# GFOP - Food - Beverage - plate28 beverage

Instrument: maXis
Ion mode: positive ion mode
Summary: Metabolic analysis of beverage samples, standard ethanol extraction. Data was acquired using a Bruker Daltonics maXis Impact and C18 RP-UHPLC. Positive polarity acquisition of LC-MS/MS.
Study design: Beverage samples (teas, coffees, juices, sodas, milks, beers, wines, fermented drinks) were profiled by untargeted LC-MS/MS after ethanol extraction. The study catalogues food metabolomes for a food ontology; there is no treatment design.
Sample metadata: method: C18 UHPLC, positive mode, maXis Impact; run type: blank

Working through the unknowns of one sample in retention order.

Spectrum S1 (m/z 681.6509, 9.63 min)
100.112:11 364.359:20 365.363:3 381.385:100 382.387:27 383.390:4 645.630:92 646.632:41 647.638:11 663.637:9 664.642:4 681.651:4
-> [M+H]+ of C42H84N2O4; a weak lead is CCCCCCC(O)CCCCCCCCCCC(=O)NCCCCCCNC(=O)CCCCCCCCCCC(O)CCCCCC or something close to it.
Chance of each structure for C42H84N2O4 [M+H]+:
0.51 CCCCCCC(O)CCCCCCCCCCC(=O)NCCCCCCNC(=O)CCCCCCCCCCC(O)CCCCCC
0.04 CCCCCCCCC(O)CCCCCCCCC(=O)NCCCCCCNC(=O)CCCCCCCCC(O)CCCCCCCC
0.45 not listed
Assigned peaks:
m/z 100.112 C6H14N+
m/z 364.359 C24H46NO+
m/z 381.385 C24H49N2O+
m/z 645.630 C42H81N2O2+ loss of 2 H2O
m/z 663.637 C42H83N2O3+ loss of H2O
m/z 681.651 precursor

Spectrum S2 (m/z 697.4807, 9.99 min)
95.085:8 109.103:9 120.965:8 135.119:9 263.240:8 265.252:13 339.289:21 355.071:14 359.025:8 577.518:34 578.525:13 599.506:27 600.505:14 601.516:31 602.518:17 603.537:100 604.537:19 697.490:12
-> Neutral losses: H3PO4 to 599.506. Low-mass fragments fit 95.085 C7H11+.

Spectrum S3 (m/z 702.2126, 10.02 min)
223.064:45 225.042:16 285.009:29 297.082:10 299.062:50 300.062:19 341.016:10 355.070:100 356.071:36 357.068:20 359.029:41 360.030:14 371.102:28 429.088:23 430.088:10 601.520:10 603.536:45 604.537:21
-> Likely siloxane background ion.

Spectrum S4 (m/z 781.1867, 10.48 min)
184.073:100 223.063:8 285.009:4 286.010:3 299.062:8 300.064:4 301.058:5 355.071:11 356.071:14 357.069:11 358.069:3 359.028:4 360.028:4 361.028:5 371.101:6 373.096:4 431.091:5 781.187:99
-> Likely siloxane background ion. A better scan would help confirm this.

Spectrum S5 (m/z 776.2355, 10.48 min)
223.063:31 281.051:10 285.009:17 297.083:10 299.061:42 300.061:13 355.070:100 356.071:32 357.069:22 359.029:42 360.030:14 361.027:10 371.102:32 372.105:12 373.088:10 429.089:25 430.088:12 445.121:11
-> Likely siloxane background ion.

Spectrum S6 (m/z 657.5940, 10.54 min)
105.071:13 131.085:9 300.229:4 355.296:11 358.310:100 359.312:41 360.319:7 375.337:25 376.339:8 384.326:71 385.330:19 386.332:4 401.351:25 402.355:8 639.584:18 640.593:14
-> Best ion formula, uncertain: C42H77N2O3+.
Assigned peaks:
m/z 105.071 C8H9+
m/z 131.085 C10H11+
m/z 355.296 C20H39N2O3+
m/z 358.310 C24H40NO+
m/z 375.337 C24H43N2O+
m/z 384.326 C26H42NO+
m/z 401.351 C26H45N2O+
m/z 639.584 C42H75N2O2+ loss of H2O

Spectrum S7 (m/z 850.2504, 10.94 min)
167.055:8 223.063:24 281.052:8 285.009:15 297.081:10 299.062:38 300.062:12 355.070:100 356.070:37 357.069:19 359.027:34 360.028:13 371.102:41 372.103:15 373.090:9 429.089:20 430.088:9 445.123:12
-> Likely siloxane background ion.

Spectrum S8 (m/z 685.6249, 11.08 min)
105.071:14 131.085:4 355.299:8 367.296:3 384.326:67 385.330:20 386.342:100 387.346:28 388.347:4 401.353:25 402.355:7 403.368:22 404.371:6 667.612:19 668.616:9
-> Best ion formula, uncertain: C44H81N2O3+.
Chance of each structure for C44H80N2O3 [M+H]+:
0.26 CCCCCCCCCCCCCCCCCC(=O)NCc1cccc(CNC(=O)CCCCCCCCCCC(O)CCCCCC)c1
0.74 not listed
Assigned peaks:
m/z 105.071 C8H9+
m/z 355.299 C25H39O+
m/z 384.326 C26H42NO+
m/z 386.342 C26H44NO+
m/z 401.353 C26H45N2O+
m/z 403.368 C26H47N2O+
m/z 667.612 C44H79N2O2+ loss of H2O

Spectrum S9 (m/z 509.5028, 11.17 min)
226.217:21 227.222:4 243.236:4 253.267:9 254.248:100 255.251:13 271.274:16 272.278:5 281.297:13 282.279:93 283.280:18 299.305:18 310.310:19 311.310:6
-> [M+H]+ of C32H64N2O2; a weak lead is N-[2-(tetradecanoylamino)ethyl]hexadecanamide, CCCCCCCCCCCCCCCC(=O)NCCNC(=O)CCCCCCCCCCCCC or something close to it. Class: Fatty Acyls.
Chance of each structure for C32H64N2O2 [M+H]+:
0.50 N-[2-(tetradecanoylamino)ethyl]hexadecanamide, CCCCCCCCCCCCCCCC(=O)NCCNC(=O)CCCCCCCCCCCCC
0.50 not listed
Assigned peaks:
m/z 226.217 C14H28NO+
m/z 254.248 C16H32NO+
m/z 271.274 C16H35N2O+
m/z 282.279 C18H36NO+
m/z 299.305 C18H39N2O+
m/z 310.310 C20H40NO+ loss of C12H25NO

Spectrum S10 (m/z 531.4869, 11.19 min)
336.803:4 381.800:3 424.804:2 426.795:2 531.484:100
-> Composition C32H64N2NaO2+; not identified further. Another ion of the same compound would help confirm this.

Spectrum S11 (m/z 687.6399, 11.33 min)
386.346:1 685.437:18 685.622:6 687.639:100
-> Composition C42H84N2NaO3+; not identified further. Another ion of the same compound would help confirm this.

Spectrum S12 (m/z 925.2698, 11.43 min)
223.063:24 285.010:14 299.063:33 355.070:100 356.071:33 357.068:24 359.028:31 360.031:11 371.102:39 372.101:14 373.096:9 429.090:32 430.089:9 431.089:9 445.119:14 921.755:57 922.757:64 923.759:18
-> Likely siloxane background ion.

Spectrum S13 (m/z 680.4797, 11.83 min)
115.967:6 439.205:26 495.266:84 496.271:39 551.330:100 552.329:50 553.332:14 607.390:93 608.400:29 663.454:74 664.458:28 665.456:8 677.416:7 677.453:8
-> Likely Tris(2,4-di-tert-butylphenyl)phosphate, CC(C)(C)c1ccc(OP(=O)(Oc2ccc(C(C)(C)C)cc2C(C)(C)C)Oc2ccc(C(C)(C)C)cc2C(C)(C)C)c(C(C)(C)C)c1 (C42H63O4P, [M+NH4]+).
Chance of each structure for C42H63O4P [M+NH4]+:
0.83 Tris(2,4-di-tert-butylphenyl)phosphate, CC(C)(C)c1ccc(OP(=O)(Oc2ccc(C(C)(C)C)cc2C(C)(C)C)Oc2ccc(C(C)(C)C)cc2C(C)(C)C)c(C(C)(C)C)c1
0.17 not listed
Assigned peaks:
m/z 439.205 C26H32O4P+
m/z 495.266 C30H40O4P+ loss of C12H27N
m/z 551.330 C34H48O4P+ loss of C8H19N
m/z 607.390 C38H56O4P+ loss of C4H11N
m/z 608.400 C38H57O4P+•
m/z 663.454 C42H64O4P+ loss of NH3

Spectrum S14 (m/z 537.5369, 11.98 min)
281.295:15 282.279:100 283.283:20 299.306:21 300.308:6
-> [M+H]+ of C34H68N2O2; a weak lead is N-[2-(hexadecanoylamino)ethyl]hexadecanamide, CCCCCCCCCCCCCCCC(=O)NCCNC(=O)CCCCCCCCCCCCCCC or something close to it.
Chance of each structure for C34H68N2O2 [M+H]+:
0.68 N-[2-(hexadecanoylamino)ethyl]hexadecanamide, CCCCCCCCCCCCCCCC(=O)NCCNC(=O)CCCCCCCCCCCCCCC
0.32 not listed
Assigned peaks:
m/z 281.295 C18H37N2+
m/z 282.279 C18H36NO+
m/z 299.306 C18H39N2O+

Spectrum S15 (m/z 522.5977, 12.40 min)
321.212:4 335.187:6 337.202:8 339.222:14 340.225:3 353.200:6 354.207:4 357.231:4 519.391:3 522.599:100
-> Best ion formula, uncertain: C36H76N+.
